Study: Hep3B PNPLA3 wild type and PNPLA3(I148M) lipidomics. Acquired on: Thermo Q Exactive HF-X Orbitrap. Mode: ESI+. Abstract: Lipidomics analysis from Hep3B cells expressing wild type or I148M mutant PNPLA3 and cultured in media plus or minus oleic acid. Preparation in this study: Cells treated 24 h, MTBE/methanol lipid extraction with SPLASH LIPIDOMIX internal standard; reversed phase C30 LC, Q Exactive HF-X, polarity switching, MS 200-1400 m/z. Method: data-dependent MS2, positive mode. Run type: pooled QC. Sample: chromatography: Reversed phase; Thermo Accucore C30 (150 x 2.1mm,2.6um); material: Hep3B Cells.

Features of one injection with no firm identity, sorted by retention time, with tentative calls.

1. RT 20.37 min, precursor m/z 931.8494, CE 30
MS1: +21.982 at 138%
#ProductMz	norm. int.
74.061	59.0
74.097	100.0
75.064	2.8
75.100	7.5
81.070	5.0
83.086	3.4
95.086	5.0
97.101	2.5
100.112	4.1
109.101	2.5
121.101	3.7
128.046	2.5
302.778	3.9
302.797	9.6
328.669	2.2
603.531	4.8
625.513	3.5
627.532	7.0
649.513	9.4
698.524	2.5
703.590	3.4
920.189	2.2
No confident match or formula.

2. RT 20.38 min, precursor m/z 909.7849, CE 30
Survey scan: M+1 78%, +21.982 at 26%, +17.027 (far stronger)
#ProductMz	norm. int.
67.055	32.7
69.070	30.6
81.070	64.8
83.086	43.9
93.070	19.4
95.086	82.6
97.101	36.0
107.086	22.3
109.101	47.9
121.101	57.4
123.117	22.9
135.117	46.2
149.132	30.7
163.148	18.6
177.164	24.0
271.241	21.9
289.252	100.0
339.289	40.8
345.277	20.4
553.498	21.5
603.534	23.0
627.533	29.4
Not annotated.

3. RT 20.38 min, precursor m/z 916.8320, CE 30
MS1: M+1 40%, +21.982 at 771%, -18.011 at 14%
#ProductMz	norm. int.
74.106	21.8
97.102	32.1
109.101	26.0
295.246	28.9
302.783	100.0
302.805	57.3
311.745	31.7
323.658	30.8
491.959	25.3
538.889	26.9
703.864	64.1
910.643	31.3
Best ion formula, uncertain: C58H110NO6+. Some main peaks are unassigned, so the spectrum may be mixed.
